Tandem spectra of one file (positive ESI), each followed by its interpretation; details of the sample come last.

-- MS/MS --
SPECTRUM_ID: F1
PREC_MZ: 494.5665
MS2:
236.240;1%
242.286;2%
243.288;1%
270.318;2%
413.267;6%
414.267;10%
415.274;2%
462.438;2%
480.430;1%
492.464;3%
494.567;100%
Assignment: Tentative composition C34H72N+. A better scan would help confirm this. It comes off at 600 s.

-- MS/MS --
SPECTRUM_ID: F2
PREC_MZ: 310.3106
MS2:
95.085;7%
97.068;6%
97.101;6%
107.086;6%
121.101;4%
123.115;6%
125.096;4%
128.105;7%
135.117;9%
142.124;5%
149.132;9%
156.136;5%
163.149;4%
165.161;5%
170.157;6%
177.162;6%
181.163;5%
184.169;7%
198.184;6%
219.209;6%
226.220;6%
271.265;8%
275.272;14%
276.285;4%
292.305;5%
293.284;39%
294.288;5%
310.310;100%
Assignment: Precursor loses NH3 to 293.284, H2O + NH3 to 275.272. Tentatively the lipid FA 20:1 amide (C20H39NO, [M+H]+). It comes off at 543 s.

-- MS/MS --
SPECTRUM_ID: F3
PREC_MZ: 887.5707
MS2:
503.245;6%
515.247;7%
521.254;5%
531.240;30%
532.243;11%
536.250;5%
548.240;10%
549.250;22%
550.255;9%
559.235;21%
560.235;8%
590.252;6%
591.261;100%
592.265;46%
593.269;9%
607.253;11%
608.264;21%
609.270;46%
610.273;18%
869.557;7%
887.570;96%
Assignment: Tentative composition C55H75N4O6+. Likely class: Tetrapyrroles and derivatives. A better scan would help confirm this. It comes off at 668 s.
Possible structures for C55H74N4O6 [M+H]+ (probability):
  15% Bacteriochlorophyll B, CC=C1c2cc3[nH]c4c(c3C)C(=O)C(C(=O)OC)c4c3nc(cc4[nH]c(cc(n2)C1C)c(C(C)=O)c4C)C(C)C3CCC(=O)OCC=C(C)CCCC(C)CCCC(C)CCCC(C)C
  85% something else

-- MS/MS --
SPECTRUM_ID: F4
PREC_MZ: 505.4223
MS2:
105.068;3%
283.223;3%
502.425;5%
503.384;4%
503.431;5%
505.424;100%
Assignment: Tentative composition C30H58NaO4+. This ion alone may not settle the call. It comes off at 594 s.

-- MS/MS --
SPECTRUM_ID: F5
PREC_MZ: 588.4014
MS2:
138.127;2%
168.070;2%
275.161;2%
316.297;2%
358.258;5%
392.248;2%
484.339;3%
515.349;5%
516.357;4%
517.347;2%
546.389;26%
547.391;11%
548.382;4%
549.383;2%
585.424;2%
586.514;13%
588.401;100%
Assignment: Precursor loses C2H2O to 546.389. Fragments with one fitting formula: 138.127 C9H16N+. It comes off at 650 s.

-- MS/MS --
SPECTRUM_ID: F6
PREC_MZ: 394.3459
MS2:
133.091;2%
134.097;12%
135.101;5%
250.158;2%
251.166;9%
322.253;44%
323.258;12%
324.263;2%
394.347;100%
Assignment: Fragment formulas: 322.253 C23H32N+, 134.097 C9H12N+. [M+H]+ of C28H43N; best candidate, uncertain: DODPA, CC(C)(C)CC(C)(C)c1ccc(Nc2ccc(C(C)(C)CC(C)(C)C)cc2)cc1. Likely class: Benzene and substituted derivatives. It comes off at 658 s.
Possible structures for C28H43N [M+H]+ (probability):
  67% DODPA, CC(C)(C)CC(C)(C)c1ccc(Nc2ccc(C(C)(C)CC(C)(C)C)cc2)cc1
  12% CCCCCC(C)(C)c1ccc(Nc2ccc(C(C)(C)CCCCC)cc2)cc1
  4% CCC(C)(C)C(C)(C)c1ccc(Nc2ccc(C(C)(C)C(C)(C)CC)cc2)cc1
  17% something else

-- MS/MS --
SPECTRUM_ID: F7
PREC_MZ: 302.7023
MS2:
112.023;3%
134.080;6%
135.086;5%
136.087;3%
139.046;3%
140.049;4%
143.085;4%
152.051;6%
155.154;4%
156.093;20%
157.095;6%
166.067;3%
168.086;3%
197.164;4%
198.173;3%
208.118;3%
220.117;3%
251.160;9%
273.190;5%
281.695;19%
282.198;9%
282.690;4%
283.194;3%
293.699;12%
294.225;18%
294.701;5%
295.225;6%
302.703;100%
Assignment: No annotation. It comes off at 542 s.

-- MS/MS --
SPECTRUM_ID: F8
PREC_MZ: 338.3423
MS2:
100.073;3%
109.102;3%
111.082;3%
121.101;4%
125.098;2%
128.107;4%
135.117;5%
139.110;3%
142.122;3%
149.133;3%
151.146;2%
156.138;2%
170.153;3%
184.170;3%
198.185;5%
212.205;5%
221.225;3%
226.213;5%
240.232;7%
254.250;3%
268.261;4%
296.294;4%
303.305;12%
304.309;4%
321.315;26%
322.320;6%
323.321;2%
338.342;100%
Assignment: Precursor loses NH3 to 321.315, H2O + NH3 to 303.305, C3H6 to 296.294. Tentatively the lipid FA 22:1 amide (C22H43NO, [M+H]+). It comes off at 603 s.

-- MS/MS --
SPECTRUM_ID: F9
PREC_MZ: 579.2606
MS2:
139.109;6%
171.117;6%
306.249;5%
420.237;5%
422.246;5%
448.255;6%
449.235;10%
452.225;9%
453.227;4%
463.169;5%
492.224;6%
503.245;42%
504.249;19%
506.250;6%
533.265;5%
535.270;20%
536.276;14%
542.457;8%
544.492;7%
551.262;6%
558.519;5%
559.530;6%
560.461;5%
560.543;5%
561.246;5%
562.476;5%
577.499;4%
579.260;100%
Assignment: Precursor loses CO to 551.262, CO2 to 535.270. Fragments with one fitting formula: 171.117 C13H15+. It comes off at 606 s.

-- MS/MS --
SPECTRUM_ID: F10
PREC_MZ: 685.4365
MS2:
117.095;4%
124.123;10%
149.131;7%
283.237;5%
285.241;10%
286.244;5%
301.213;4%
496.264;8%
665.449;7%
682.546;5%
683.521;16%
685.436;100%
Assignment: Tentative composition C42H63NaO4P+. This ion alone may not settle the call. It comes off at 671 s.

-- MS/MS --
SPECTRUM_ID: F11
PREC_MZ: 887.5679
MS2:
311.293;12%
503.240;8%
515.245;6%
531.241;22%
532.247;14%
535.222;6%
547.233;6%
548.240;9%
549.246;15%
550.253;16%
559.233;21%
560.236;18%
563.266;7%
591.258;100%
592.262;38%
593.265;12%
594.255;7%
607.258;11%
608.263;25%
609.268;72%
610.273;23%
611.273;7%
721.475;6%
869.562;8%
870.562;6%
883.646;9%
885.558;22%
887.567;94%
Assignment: Tentative composition C55H75N4O6+. Likely class: Tetrapyrroles and derivatives. A better scan would help confirm this. It comes off at 657 s.
Possible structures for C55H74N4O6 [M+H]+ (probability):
  17% Bacteriochlorophyll B, CC=C1c2cc3[nH]c4c(c3C)C(=O)C(C(=O)OC)c4c3nc(cc4[nH]c(cc(n2)C1C)c(C(C)=O)c4C)C(C)C3CCC(=O)OCC=C(C)CCCC(C)CCCC(C)CCCC(C)C
  3% C=Cc1c2[nH]c(c1C)C=C1NC(=C3c4[nH]c(c(C)c4C(=O)C3C(=O)OC)C=c3[nH]c(c(C=O)c3CC)=C2)C(CCC(=O)OCC=C(C)CCCC(C)CCCC(C)CCCC(C)C)C1C
  80% something else

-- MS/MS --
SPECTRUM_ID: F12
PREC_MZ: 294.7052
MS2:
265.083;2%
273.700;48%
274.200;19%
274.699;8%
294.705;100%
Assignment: Likely inorganic or metal-containing ion. A better scan would help confirm this. It comes off at 636 s.

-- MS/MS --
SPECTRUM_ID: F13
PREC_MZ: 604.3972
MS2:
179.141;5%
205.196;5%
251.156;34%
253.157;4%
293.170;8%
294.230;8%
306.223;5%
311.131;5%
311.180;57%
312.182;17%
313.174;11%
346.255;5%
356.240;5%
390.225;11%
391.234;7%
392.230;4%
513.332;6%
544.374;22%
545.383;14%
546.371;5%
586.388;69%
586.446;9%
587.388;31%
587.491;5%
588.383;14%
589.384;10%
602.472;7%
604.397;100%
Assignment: Precursor loses H2O to 586.388, C2H4O2 to 544.374. It comes off at 543 s.

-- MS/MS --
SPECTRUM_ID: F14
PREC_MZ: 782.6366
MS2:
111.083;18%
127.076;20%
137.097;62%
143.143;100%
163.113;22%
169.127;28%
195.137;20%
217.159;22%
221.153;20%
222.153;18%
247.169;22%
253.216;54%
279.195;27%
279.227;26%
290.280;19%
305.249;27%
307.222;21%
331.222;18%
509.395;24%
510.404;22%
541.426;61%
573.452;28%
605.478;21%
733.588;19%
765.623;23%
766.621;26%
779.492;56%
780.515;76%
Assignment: Fragments with one fitting formula: 127.076 C7H11O2+. It comes off at 544 s.

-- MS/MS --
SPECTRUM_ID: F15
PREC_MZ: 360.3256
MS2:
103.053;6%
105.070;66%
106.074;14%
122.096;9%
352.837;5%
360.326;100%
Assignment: Main product ions: 122.096 C8H12N+, 105.070 C8H9+. [M+H]+ of C24H41NO; probably C16 0 N-Acyl 2-phenylethylamine, CCCCCCCCCCCCCCCC(=O)NCCc1ccccc1 or a near isomer. Likely class: Fatty Acyls. It comes off at 569 s.
Possible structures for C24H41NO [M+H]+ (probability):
  80% C16 0 N-Acyl 2-phenylethylamine, CCCCCCCCCCCCCCCC(=O)NCCc1ccccc1
  20% something else

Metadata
Organism or sample type: Cyanobacteria
Mass spectrometer: maXis
Title: Cyanobacteria Plate 32 33 34
Tags: cyanobacterial extracts
